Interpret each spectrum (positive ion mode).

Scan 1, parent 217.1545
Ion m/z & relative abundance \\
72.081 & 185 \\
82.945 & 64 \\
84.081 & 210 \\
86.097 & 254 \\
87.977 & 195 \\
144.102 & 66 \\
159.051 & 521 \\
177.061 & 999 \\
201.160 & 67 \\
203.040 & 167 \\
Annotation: Tentative composition C10H21N2O3+. This scan alone may not settle the call. Much of the strong signal is not assigned to this ion. Observed at 0.2 min.

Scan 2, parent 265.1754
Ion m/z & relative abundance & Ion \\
84.081 & 943 & C5H10N+ (C6H15NO5 lost) \\
86.097 & 791 & C5H12N+ (C6H13NO5 lost) \\
112.896 & 260 &  \\
122.071 & 999 &  \\
144.048 & 248 &  \\
181.134 & 253 & C10H17N2O+ (CH8O4 lost) \\
212.128 & 431 & C11H18NO3+ (2 H2O + NH3 lost) \\
229.155 & 307 & C11H21N2O3+ (2 H2O lost) \\
247.165 & 254 & C11H23N2O4+ (H2O lost) \\
265.176 & 519 & C11H25N2O5+ precursor \\
Annotation: Ion C11H25N2O5+, likely [M+H]+ of C11H24N2O5; structure open. Likely class: Organooxygen compounds. Confidence 0.96. Observed at 0.2 min.
Ranked candidates for C11H24N2O5 [M+H]+: NCCCCCNCC(=O)C(O)C(O)C(O)CO (in silico) 13%; NCCCCCNC(C=O)C(O)C(O)C(O)CO (in silico) 3%; not listed 84%

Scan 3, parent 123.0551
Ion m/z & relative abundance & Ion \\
68.050 & 16 &  \\
81.045 & 883 & C4H5N2+ (C2H2O lost) \\
82.048 & 19 &  \\
95.060 & 513 & C5H7N2+ (CO lost) \\
96.064 & 12 &  \\
99.055 & 25 &  \\
123.055 & 999 & C6H7N2O+ precursor \\
Annotation: [M+H-H2O]+ of C6H8N2O2, probably imidazole propionate, O=C(O)CCc1c[nH]cn1. Likely class: Azoles. Confidence 0.81. Observed at 0.3 min.
Ranked candidates for C6H8N2O2 [M+H-H2O]+: imidazole propionate, O=C(O)CCc1c[nH]cn1 81%; not listed 19%

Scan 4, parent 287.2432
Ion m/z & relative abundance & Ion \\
72.045 & 14 &  \\
72.081 & 17 &  \\
99.092 & 13 &  \\
100.076 & 999 & C5H10NO+ (C9H21N3O lost) \\
101.079 & 22 &  \\
171.149 & 931 & C9H19N2O+ (C5H12N2O lost) \\
172.153 & 42 &  \\
269.233 & 46 & C14H29N4O+ (H2O lost) \\
287.244 & 215 & C14H31N4O2+ precursor \\
Annotation: [M+H]+ of C14H30N4O2, probably N1,N12-Diacetylspermine, CC(=O)NCCCNCCCCNCCCNC(C)=O. Likely class: Carboximidic acids and derivatives. Confidence 0.73. Observed at 0.3 min.
Ranked candidates for C14H30N4O2 [M+H]+: N1,N12-Diacetylspermine, CC(=O)NCCCNCCCCNCCCNC(C)=O 73%; not listed 27%

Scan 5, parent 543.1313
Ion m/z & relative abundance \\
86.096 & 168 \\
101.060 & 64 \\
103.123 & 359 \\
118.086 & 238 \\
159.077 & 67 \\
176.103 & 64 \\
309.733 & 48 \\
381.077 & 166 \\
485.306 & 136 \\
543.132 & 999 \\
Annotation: Fragments with one fitting formula: 159.077 C6H11N2O3+, 118.086 C5H12NO2+, 103.123 C5H15N2+, 101.060 C5H9O2+, 86.096 C5H12N+. Often a marker: 86.096 (leucine or isoleucine immonium); isomers are possible. Observed at 0.3 min.

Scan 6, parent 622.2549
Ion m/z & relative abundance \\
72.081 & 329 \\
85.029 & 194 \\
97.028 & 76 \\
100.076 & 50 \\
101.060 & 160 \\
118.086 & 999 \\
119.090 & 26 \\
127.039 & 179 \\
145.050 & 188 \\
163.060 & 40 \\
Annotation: Ranked ion formulas (unconfirmed): C23H44NO18+ (score 0.75, explains 97%). Assuming C23H44NO18+: peaks explained: 163.060 C6H11O5+, 145.050 C6H9O4+, 127.039 C6H7O3+, 118.086 C5H12NO2+, 101.060 C5H9O2+, 100.076 C5H10NO+, 97.028 C5H5O2+, 85.029 C4H5O2+, 72.081 C4H10N+. Observed at 0.3 min.

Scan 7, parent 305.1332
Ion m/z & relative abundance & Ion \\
118.086 & 75 & C5H12NO2+ (C7H9NO5 lost) \\
185.092 & 90 & C8H13N2O3+ (C4H8O4 lost) \\
191.081 & 151 & C10H11N2O2+ (C2H10O5 lost) \\
209.092 & 107 & C10H13N2O3+ (C2H8O4 lost) \\
215.102 & 169 & C9H15N2O4+ (C3H6O3 lost) \\
227.103 & 260 & C10H15N2O4+ (C2H6O3 lost) \\
233.092 & 77 & C12H13N2O3+ (H8O4 lost) \\
269.113 & 110 & C12H17N2O5+ (2 H2O lost) \\
287.123 & 211 &  \\
305.134 & 999 & C12H21N2O7+ precursor \\
Annotation: [M+H]+ of C12H20N2O7; probably Deoxyfructosazine, OCC(O)C(O)Cc1cnc(C(O)C(O)C(O)CO)cn1 or a near isomer. Likely class: Diazines. Confidence 0.77. Observed at 0.3 min.
Ranked candidates for C12H20N2O7 [M+H]+: Deoxyfructosazine, OCC(O)C(O)Cc1cnc(C(O)C(O)C(O)CO)cn1 11%; OCC(O)C(O)Cc1cncc(C(O)C(O)C(O)CO)n1 11%; not listed 78%

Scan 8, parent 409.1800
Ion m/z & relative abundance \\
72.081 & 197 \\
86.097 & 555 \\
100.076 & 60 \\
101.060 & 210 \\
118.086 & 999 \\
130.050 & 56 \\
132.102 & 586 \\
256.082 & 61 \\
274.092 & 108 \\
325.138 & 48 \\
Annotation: Fragments with one fitting formula: 132.102 C6H14NO2+, 130.050 C5H8NO3+, 118.086 C5H12NO2+, 101.060 C5H9O2+, 100.076 C5H10NO+, 86.097 C5H12N+, 72.081 C4H10N+. Often a marker: 86.097 (leucine or isoleucine immonium); isomers are possible. Observed at 0.3 min.

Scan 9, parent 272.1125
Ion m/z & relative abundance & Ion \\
70.066 & 69 & C4H8N+ \\
84.081 & 57 & C5H10N+ (C7H8O6 lost) \\
86.097 & 52 & C5H12N+ (C7H6O6 lost) \\
110.060 & 380 & C6H8NO+ (C6H10O5 lost) \\
123.055 & 53 &  \\
126.055 & 95 & C6H8NO2+ (C6H10O4 lost) \\
127.058 & 59 &  \\
141.066 & 87 &  \\
182.081 & 106 & C9H12NO3+ (C3H6O3 lost) \\
272.112 & 999 & C12H18NO6+ precursor \\
Annotation: Tentative composition C12H18NO6+. Confidence 0.62. Observed at 0.3 min.
Ranked candidates for C12H17NO6 [M+H]+: P-aminophenyl-alpha-galactopyranoside, Nc1ccc(OC2OC(CO)C(O)C(O)C2O)cc1 23%; not listed 77%

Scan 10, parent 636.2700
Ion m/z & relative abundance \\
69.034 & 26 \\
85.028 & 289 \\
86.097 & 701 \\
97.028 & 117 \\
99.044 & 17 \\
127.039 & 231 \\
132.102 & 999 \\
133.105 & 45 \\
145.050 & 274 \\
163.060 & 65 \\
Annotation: Ranked ion formulas (unconfirmed): C24H46NO18+ (score 0.75, explains 83%); C37H38N3O7+ (score 0.16, explains 83%). Assuming C24H46NO18+: fragment formulas: 163.060 C6H11O5+, 145.050 C6H9O4+, 132.102 C6H14NO2+, 127.039 C6H7O3+, 97.028 C5H5O2+, 86.097 C5H12N+, 85.028 C4H5O2+. Observed at 0.4 min.

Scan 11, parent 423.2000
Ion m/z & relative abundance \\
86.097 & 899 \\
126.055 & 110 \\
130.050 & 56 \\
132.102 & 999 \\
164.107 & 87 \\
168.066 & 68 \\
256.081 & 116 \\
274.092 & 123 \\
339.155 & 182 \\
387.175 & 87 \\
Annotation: Fragments with one fitting formula: 168.066 C8H10NO3+, 164.107 C10H14NO+, 132.102 C6H14NO2+, 130.050 C5H8NO3+, 126.055 C6H8NO2+, 86.097 C5H12N+. Often a marker: 86.097 (leucine or isoleucine immonium); isomers are possible. Observed at 0.4 min.

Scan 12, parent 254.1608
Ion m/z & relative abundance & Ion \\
84.081 & 106 & C5H10N+ (C6H10N4O2 lost) \\
120.081 & 309 & C8H10N+ (C3H10N4O2 lost) \\
136.076 & 82 & C8H10NO+ (C3H10N4O lost) \\
167.118 & 71 & C9H15N2O+ (C2H5N3O lost) \\
182.081 & 72 &  \\
194.129 & 140 & C10H16N3O+ (CH4N2O lost) \\
195.113 & 999 & C10H15N2O2+ (CH5N3 lost) \\
208.097 & 66 &  \\
209.165 & 220 &  \\
254.161 & 935 & C11H20N5O2+ precursor \\
Annotation: Tentatively Verpacamide A, NC(N)=NCCCC1NC(=O)C2CCCN2C1=O or a related isomer (C11H19N5O2, [M+H]+). Likely class: Carboxylic acids and derivatives. Confidence 0.53. Observed at 0.4 min.
Ranked candidates for C11H19N5O2 [M+H]+: Verpacamide A, NC(N)=NCCCC1NC(=O)C2CCCN2C1=O 53%; not listed 47%

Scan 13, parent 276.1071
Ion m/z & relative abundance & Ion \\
85.029 & 144 & C4H5O2+ (C7H13NO5 lost) \\
86.097 & 79 & C5H12N+ (C6H6O7 lost) \\
98.060 & 76 & C5H8NO+ (C6H10O6 lost) \\
115.075 & 83 & C6H11O2+ (C5H7NO5 lost) \\
126.055 & 175 & C6H8NO2+ (C5H10O5 lost) \\
138.055 & 999 & C7H8NO2+ (C4H10O5 lost) \\
144.066 & 227 & C6H10NO3+ (C5H8O4 lost) \\
168.066 & 188 & C8H10NO3+ (C3H8O4 lost) \\
173.128 & 94 &  \\
186.076 & 108 & C8H12NO4+ (C3H6O3 lost) \\
Annotation: [M+H-H2O]+ of C11H19NO8, probably N-Acetylmuramic Acid, CC(=O)NC1C(O)OC(CO)C(O)C1OC(C)C(=O)O. Likely class: Organooxygen compounds. Confidence 0.74. Observed at 0.5 min.
Ranked candidates: N-Acetylmuramic Acid, CC(=O)NC1C(O)OC(CO)C(O)C1OC(C)C(=O)O as [M+H-H2O]+ 74%; CC(O)=NC1C2OCC(O2)C(O)C1OC(C)C(=O)O as [M+H]+ 13%; not listed 13%

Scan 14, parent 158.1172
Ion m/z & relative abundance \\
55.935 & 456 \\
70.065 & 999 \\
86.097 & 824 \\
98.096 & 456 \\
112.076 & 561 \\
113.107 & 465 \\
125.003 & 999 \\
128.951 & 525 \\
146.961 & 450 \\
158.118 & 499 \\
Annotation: Ion C8H16NO2+, likely [M+H]+ of C8H15NO2; structure open. Observed at 0.5 min.

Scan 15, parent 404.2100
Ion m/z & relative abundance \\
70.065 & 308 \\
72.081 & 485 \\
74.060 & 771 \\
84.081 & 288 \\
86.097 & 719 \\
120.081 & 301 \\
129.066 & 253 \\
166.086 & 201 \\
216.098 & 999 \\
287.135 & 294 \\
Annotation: Fragments with one fitting formula: 166.086 C9H12NO2+, 129.066 C5H9N2O2+, 120.081 C8H10N+, 86.097 C5H12N+, 84.081 C5H10N+, 74.060 C3H8NO+, 72.081 C4H10N+, 70.065 C4H8N+. Often a marker: 120.081 (phenylalanine immonium), 86.097 (leucine or isoleucine immonium), 84.081 (lysine or pipecolate immonium); isomers are possible. Observed at 0.5 min.

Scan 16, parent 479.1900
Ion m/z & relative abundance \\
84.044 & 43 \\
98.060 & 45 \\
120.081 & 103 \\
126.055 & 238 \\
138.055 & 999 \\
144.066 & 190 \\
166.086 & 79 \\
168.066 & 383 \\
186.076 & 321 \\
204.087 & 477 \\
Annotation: Fragments with one fitting formula: 168.066 C8H10NO3+, 144.066 C6H10NO3+, 138.055 C7H8NO2+, 126.055 C6H8NO2+, 120.081 C8H10N+. Observed at 0.5 min.

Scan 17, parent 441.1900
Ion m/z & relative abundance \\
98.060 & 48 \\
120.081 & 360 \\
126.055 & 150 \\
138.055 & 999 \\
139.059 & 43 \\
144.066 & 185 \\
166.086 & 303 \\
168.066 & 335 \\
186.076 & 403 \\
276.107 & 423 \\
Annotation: Fragments with one fitting formula: 168.066 C8H10NO3+, 144.066 C6H10NO3+, 138.055 C7H8NO2+, 126.055 C6H8NO2+, 120.081 C8H10N+. Often a marker: 120.081 (phenylalanine immonium); isomers are possible. Observed at 0.5 min.

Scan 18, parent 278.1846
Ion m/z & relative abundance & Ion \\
70.065 & 119 & C4H8N+ \\
84.081 & 123 & C5H10N+ (C10H14N2O2 lost) \\
86.096 & 187 & C5H12N+ (C10H12N2O2 lost) \\
116.071 & 166 & C5H10NO2+ (C10H14N2 lost) \\
136.076 & 135 & C8H10NO+ (C7H14N2O lost) \\
148.112 & 84 & C10H14N+ (C5H10N2O2 lost) \\
233.165 & 642 & C14H21N2O+ (CH3NO lost) \\
234.196 & 78 & C14H24N3+ (CO2 lost) \\
261.159 & 76 & C15H21N2O2+ (NH3 lost) \\
278.186 & 999 & C15H24N3O2+ precursor \\
Annotation: Ion C15H24N3O2+, likely [M+H]+ of C15H23N3O2; structure open. Confidence 0.75. Observed at 0.5 min.

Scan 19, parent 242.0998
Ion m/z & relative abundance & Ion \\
83.061 & 106 &  \\
84.045 & 93 & C4H6NO+ (C5H11NaO4 lost) \\
86.097 & 163 & C5H12N+ (C4H5NaO5 lost) \\
112.037 & 100 & C3H7NNaO2+ (C6H10O3 lost) \\
132.102 & 71 & C6H14NO2+ (C3H3NaO3 lost) \\
153.053 & 86 & C6H10NaO3+ (C3H7NO2 lost) \\
197.128 & 124 &  \\
210.087 & 93 &  \\
224.090 & 110 & C9H15NNaO4+ (H2O lost) \\
242.099 & 999 & C9H17NNaO5+ precursor \\
Annotation: [M+Na]+ of C9H17NO5, probably pantothenic acid, CC(C)(CO)C(O)C(=O)NCCC(=O)O. Confidence 0.73. Observed at 0.5 min.
Ranked candidates for C9H17NO5 [M+Na]+: pantothenic acid, CC(C)(CO)C(O)C(=O)NCCC(=O)O 73%; not listed 27%

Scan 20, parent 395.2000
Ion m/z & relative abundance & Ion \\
74.060 & 125 & C3H8NO+ \\
86.096 & 223 & C5H12N+ \\
120.081 & 123 & C8H10N+ \\
132.102 & 227 & C6H14NO2+ \\
136.039 & 143 & C7H6NO2+ \\
215.139 & 128 & C10H19N2O3+ (C6H12O6 lost) \\
233.150 & 160 & C10H21N2O4+ (C6H10O5 lost) \\
311.160 & 999 & C15H23N2O5+ (CH8O4 lost) \\
341.171 & 180 & C16H25N2O6+ (3 H2O lost) \\
359.182 & 158 & C16H27N2O7+ (2 H2O lost) \\
Annotation: Ion C16H31N2O9+, likely [M+H]+ of C16H30N2O9; structure open. Likely class: Carboxylic acids and derivatives. Confidence 0.86. Observed at 0.5 min.

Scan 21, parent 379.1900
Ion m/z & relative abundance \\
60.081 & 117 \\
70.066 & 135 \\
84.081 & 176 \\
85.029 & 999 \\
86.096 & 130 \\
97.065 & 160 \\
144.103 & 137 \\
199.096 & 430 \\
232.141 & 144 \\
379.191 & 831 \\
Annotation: Fragments with one fitting formula: 97.065 C6H9O+, 86.096 C5H12N+, 85.029 C4H5O2+, 84.081 C5H10N+, 70.066 C4H8N+, 60.081 C3H10N+. Often a marker: 85.029 (the acylcarnitine marker), 84.081 (lysine or pipecolate immonium); isomers are possible. Observed at 0.6 min.

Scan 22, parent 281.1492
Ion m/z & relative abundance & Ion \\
72.081 & 498 & C4H10N+ \\
100.076 & 132 & C5H10NO+ (C9H11NO3 lost) \\
116.071 & 74 & C5H10NO2+ (C9H11NO2 lost) \\
119.049 & 58 & C8H7O+ (C6H14N2O3 lost) \\
136.076 & 999 & C8H10NO+ (C6H11NO3 lost) \\
137.079 & 99 &  \\
165.055 & 124 & C9H9O3+ (C5H12N2O lost) \\
182.081 & 120 & C9H12NO3+ (C5H9NO lost) \\
264.123 & 182 & C14H18NO4+ (NH3 lost) \\
281.149 & 308 & C14H21N2O4+ precursor \\
Annotation: Tentatively Val-Tyr, CC(C)C(N)C(=O)NC(Cc1ccc(O)cc1)C(=O)O or a related isomer (C14H20N2O4, [M+H]+). Likely class: Carboxylic acids and derivatives. Confidence 0.67. Observed at 0.6 min.
Ranked candidates for C14H20N2O4 [M+H]+: Val-Tyr, CC(C)C(N)C(=O)NC(Cc1ccc(O)cc1)C(=O)O 22%; Tyrosyl-Valine, CC(C)C(NC(=O)C(N)Cc1ccc(O)cc1)C(=O)O 5%; not listed 73%

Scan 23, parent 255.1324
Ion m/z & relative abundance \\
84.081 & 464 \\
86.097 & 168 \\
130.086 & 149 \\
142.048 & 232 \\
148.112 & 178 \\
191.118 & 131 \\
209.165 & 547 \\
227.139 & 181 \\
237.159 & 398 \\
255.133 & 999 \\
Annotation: Tentative composition C10H20N2NaO4+. This scan alone may not settle the call. Observed at 0.6 min.

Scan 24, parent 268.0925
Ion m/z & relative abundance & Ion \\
70.065 & 119 & C4H8N+ (C7H6N2O5 lost) \\
84.081 & 138 & C5H10N+ (C6H4N2O5 lost) \\
86.097 & 148 &  \\
120.081 & 225 & C8H10N+ (C3H4N2O5 lost) \\
122.060 & 144 & C7H8NO+ (C4H6N2O4 lost) \\
138.055 & 136 & C7H8NO2+ (C4H6N2O3 lost) \\
168.066 & 170 & C8H10NO3+ (C3H4N2O2 lost) \\
186.076 & 122 & C8H12NO4+ (C3H2N2O lost) \\
226.082 & 268 & C9H12N3O4+ (C2H2O lost) \\
254.077 & 999 & C10H12N3O5+ (CH2 lost) \\
Annotation: Ion C11H14N3O5+, likely [M+H]+ of C11H13N3O5; structure open. Confidence 0.80. Observed at 0.6 min.

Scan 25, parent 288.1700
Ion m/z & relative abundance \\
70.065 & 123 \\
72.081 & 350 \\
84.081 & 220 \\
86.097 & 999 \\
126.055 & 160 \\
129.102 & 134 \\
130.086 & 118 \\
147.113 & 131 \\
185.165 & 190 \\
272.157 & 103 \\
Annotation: Fragments with one fitting formula: 147.113 C6H15N2O2+, 130.086 C6H12NO2+, 129.102 C6H13N2O+, 126.055 C6H8NO2+, 86.097 C5H12N+, 84.081 C5H10N+, 72.081 C4H10N+, 70.065 C4H8N+. Often a marker: 86.097 (leucine or isoleucine immonium), 84.081 (lysine or pipecolate immonium); isomers are possible. Ranked ion formulas (unconfirmed): C16H22N3O2+ (score 0.22, explains 81%). Observed at 0.6 min.

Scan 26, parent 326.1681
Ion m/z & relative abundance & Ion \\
70.065 & 157 & C4H8N+ \\
72.081 & 45 & C4H10N+ \\
84.081 & 124 & C5H10N+ \\
86.097 & 65 & C5H12N+ \\
116.071 & 26 & C5H10NO2+ \\
122.071 & 26 & C6H8N3+ \\
213.124 & 46 & C10H17N2O3+ (C3H8NNaO2 lost) \\
282.143 & 93 & C11H21N3NaO4+ (C2H4O lost) \\
308.157 & 43 &  \\
326.168 & 999 & C13H25N3NaO5+ precursor \\
Annotation: Tentative composition C13H25N3NaO5+. Confidence 0.80. Observed at 0.6 min.

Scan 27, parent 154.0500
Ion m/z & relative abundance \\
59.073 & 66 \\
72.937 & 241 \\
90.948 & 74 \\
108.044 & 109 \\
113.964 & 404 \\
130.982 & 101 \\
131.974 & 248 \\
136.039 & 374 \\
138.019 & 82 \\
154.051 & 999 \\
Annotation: Composition C7H8NO3+; not identified further. Observed at 0.6 min.

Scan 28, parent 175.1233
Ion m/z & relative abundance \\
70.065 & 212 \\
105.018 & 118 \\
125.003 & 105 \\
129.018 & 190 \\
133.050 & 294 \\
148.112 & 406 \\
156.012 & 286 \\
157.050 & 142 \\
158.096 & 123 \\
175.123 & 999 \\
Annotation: Tentative composition C11H15N2+. May be an in-source fragment. Observed at 0.6 min.

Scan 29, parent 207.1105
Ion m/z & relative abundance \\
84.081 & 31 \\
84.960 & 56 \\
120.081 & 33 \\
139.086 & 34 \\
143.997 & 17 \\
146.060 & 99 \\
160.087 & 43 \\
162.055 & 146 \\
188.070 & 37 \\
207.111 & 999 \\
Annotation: Composition C9H16N2NaO2+; not identified further. This ion alone may not settle the call. Observed at 0.7 min.

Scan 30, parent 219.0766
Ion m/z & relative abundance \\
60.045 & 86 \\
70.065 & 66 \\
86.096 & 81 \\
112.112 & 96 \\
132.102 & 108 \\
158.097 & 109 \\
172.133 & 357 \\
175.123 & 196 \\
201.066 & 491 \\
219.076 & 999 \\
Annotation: Ion C11H11N2O3+, likely [M+H]+ of C11H10N2O3; structure open. Observed at 0.7 min.

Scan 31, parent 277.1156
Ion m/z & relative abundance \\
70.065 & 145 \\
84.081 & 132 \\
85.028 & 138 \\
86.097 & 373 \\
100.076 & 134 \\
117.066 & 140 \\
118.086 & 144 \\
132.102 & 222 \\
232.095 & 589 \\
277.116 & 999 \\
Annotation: Likely metal adduct ion. Confidence 0.60. Observed at 0.7 min.

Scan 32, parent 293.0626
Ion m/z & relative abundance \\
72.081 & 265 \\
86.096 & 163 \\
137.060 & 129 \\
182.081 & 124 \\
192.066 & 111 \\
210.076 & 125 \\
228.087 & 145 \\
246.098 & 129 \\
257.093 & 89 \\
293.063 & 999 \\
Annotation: Fragments with one fitting formula: 137.060 C8H9O2+, 86.096 C5H12N+, 72.081 C4H10N+. Often a marker: 86.096 (leucine or isoleucine immonium); isomers are possible. Observed at 0.7 min.

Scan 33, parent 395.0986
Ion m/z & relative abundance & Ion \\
70.066 & 84 &  \\
72.081 & 116 &  \\
84.081 & 76 &  \\
86.097 & 80 &  \\
279.041 & 42 &  \\
311.160 & 105 &  \\
359.078 & 256 & C19H11N4O4+ (2 H2O lost) \\
377.088 & 999 & C19H13N4O5+ (H2O lost) \\
378.090 & 141 &  \\
395.097 & 317 & C19H15N4O6+ precursor \\
Annotation: Tentative composition C19H15N4O6+. Confidence 0.58. Observed at 0.7 min.

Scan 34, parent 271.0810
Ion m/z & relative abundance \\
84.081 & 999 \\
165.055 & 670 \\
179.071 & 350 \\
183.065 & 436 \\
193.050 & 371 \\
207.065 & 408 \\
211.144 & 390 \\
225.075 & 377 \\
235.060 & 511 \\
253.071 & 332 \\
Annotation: Mass differences fit H2O to 253.071, 2 H2O to 235.060, CH2O2 to 225.075, CH2O2 + H2O to 207.065. Fragments with one fitting formula: 84.081 C5H10N+. Often a marker: 84.081 (lysine or pipecolate immonium); isomers are possible. Observed at 0.7 min.

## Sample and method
Sample origin: Homo sapiens
Acquired on: Q Exactive
Preparation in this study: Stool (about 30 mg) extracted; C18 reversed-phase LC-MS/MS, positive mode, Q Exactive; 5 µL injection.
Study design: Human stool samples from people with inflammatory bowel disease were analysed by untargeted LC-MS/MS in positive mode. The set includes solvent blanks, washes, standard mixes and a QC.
Clinical group: inflammatory bowel disease
Material: feces
Method: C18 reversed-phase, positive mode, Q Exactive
Study: SEED - Hyperbaric
Repository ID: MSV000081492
